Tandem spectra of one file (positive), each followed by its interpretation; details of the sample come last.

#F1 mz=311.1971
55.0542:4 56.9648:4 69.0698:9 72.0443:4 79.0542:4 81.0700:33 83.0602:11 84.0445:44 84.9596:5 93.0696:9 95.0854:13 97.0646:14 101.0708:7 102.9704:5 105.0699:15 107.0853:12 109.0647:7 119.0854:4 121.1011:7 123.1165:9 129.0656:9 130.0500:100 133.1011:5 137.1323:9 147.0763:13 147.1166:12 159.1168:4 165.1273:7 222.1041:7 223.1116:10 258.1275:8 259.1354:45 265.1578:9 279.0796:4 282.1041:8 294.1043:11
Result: C16H27N2O4+; most likely C16H26N2O4 as [M+H]+. No structure assigned. Class: Carboxylic acids and derivatives. Estimated probability 0.90. Energy setting: 40.
Peak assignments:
165.1273 C11H17O+
159.1168 C12H15+
147.1166 C11H15+
147.0763 C5H11N2O3+
137.1323 C10H17+
133.1011 C10H13+
130.0500 C5H8NO3+
129.0656 C5H9N2O2+
123.1165 C9H15+
121.1011 C9H13+
109.0647 C7H9O+
107.0853 C8H11+
105.0699 C8H9+
101.0708 C4H9N2O+
97.0646 C6H9O+
95.0854 C7H11+
93.0696 C7H9+
84.0445 C4H6NO+
83.0602 C4H7N2+
81.0700 C6H9+
79.0542 C6H7+
69.0698 C5H9+

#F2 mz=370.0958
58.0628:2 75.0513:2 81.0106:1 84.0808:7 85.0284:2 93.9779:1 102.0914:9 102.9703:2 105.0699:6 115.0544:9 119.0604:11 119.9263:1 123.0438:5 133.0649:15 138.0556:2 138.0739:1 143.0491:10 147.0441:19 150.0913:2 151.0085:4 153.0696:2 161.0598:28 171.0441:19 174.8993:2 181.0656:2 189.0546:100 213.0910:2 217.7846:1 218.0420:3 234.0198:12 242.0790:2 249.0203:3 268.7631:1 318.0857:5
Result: Tentative formulas, best first: C16H20NO7S+ (86% of fragment height); C19H17ClN3O3+ (83% of fragment height). Under C16H20NO7S+: fragments: 189.0546 C11H9O3+, 171.0441 C11H7O2+, 161.0598 C10H9O2+, 147.0441 C9H7O2+, 143.0491 C10H7O+, 133.0649 C9H9O+, 123.0438 C7H7O2+, 115.0544 C9H7+, 105.0699 C8H9+, 102.0914 C5H12NO+, 84.0808 C5H10N+. Energy setting: 50.

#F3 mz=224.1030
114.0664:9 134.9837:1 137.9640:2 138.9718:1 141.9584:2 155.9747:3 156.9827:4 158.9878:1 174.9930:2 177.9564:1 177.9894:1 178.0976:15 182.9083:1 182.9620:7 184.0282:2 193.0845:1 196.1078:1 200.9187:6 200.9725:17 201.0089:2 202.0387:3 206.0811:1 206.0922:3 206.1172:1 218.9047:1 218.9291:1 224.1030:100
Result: Best ion formula, uncertain: C10H14N3O3+. Energy setting: 15.

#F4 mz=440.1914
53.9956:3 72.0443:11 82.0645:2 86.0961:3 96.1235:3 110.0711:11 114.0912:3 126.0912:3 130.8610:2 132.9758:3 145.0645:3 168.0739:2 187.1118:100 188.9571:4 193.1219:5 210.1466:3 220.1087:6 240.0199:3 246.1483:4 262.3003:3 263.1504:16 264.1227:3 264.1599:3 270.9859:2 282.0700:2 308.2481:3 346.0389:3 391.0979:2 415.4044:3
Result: Composition C21H30NO9+; not identified further. Class: Organooxygen compounds. A better scan would help confirm this. Estimated probability 0.91. Energy setting: 40.
Peak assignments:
246.1483 C15H20NO2+
193.1219 C12H17O2+
187.1118 C13H15O+
72.0443 C3H6NO+

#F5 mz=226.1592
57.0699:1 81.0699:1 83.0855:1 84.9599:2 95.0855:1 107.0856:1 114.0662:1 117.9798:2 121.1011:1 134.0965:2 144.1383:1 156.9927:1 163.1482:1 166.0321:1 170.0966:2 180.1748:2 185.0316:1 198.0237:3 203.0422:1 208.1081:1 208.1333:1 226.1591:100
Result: Composition C16H20N+; not identified further. Energy setting: 25.

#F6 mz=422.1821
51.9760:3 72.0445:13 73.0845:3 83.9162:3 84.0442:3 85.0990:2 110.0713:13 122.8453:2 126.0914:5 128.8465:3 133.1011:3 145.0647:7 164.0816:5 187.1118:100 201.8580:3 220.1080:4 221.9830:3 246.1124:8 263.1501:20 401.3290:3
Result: Best ion formula, uncertain: C21H28NO8+. This ion alone may not settle the call. Estimated probability 0.76. Energy setting: 40.
Peak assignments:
263.1501 C12H23O6+
246.1124 C14H16NO3+
187.1118 C13H15O+
145.0647 C10H9O+
126.0914 C7H12NO+
72.0445 C3H6NO+

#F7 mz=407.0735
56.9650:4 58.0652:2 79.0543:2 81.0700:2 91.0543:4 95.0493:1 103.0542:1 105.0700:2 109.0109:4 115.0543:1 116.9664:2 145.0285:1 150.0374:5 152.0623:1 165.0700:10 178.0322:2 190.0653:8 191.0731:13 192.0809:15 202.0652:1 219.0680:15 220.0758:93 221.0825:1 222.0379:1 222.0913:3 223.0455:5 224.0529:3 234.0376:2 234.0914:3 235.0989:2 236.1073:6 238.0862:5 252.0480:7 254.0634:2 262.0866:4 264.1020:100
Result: Tentative formulas, best first: C18H19N2O5S2+ (97% of fragment height). The first would be C18H18N2O5S2 as [M+H]+. Under C18H19N2O5S2+: fragment formulas: 264.1020 C17H14NO2+, 252.0480 C15H10NOS+, 238.0862 C15H12NO2+, 236.1073 C16H14NO+, 220.0758 C15H10NO+, 192.0809 C14H10N+, 190.0653 C14H8N+, 150.0374 C8H8NS+, 109.0109 C6H5S+. Energy setting: 80.

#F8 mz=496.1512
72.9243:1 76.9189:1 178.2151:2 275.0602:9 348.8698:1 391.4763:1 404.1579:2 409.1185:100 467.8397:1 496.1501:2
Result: Tentative formulas, best first: C28H22N3O6+ (62% of fragment height). Energy setting: 25.

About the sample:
Species named by the depositors: Homo sapiens
Dataset: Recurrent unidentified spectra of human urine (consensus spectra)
